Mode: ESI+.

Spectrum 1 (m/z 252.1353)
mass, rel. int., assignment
112.0513, 28.9, C4H6N3O+
136.1127, 4.0, 
163.1236, 32.9, C10H15N2+ loss of C2H3NO3
165.1393, 41.5, C10H17N2+ loss of C2HNO3
174.0920, 4.2, C11H12NO+ loss of CH6N2O2
175.1237, 25.2, C11H15N2+ loss of CH3NO3
181.1344, 3.7, 
191.1186, 100.0, C11H15N2O+ loss of CH3NO2
193.1344, 37.8, C11H17N2O+ loss of CHNO2
209.1292, 51.1, C11H17N2O2+ loss of HNCO
234.1613, 16.2, 
252.1354, 94.4, C12H18N3O3+ (precursor)
ID: Ion formula probably C12H18N3O3+. This spectrum alone may not be enough to confirm it. (p = 0.66). Elutes at 151 s.

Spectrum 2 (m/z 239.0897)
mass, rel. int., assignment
82.0661, 1.3, 
83.0502, 1.3, C5H7O+
86.0971, 1.5, 
94.0269, 1.9, 
98.0608, 1.6, 
98.0976, 2.1, 
111.0813, 1.5, C7H11O+
123.0812, 1.9, C8H11O+
124.0741, 3.6, 
125.0216, 13.4, C4H6NaO3+
125.0715, 1.2, 
137.0717, 1.3, 
161.0966, 1.3, 
163.0511, 1.4, 
163.0734, 9.6, C8H12NaO2+ loss of C2H4O3
164.0542, 1.4, 
165.0663, 2.7, 
165.1035, 1.2, 
166.0846, 5.0, 
167.0883, 6.4, 
175.1241, 1.2, 
177.0889, 2.2, C9H14NaO2+ loss of CH2O3
178.1214, 1.4, 
179.1062, 1.4, 
181.0843, 29.0, C8H14NaO3+ loss of C2H2O2
193.1352, 4.9, 
194.1180, 2.6, 
197.1295, 2.6, 
198.1328, 10.7, 
207.1139, 1.5, 
207.1502, 4.9, 
211.1055, 1.3, 
211.1439, 2.3, 
221.1321, 6.3, 
221.1653, 7.3, 
239.0906, 100.0, C10H16NaO5+ (precursor)
ID: Ion formula probably C10H16NaO5+. (p = 0.54). Elutes at 152 s.

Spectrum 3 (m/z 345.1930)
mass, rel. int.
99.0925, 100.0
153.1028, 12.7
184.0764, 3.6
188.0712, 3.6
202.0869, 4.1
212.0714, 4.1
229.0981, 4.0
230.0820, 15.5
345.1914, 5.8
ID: Tentative formulas, best first: C18H25N4O3+ (score 0.69, explains 85%). If right, neutral C18H24N4O3, [M+H]+. Under C18H25N4O3+: fragment formulas: 230.0820 C13H12NO3+, 229.0981 C13H13N2O2+, 212.0714 C13H10NO2+, 202.0869 C12H12NO2+, 153.1028 C8H13N2O+, 99.0925 C5H11N2+. Elutes at 153 s.

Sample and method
Organisms in the study include: Epicoccum, Bacillus
Acquired on: Q Exactive
Preparation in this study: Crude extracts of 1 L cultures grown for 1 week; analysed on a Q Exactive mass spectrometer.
Material: crude extract of culture
Time: 1 week
Dataset: Florida Citrus Strains crude extracts - 02212020
MassIVE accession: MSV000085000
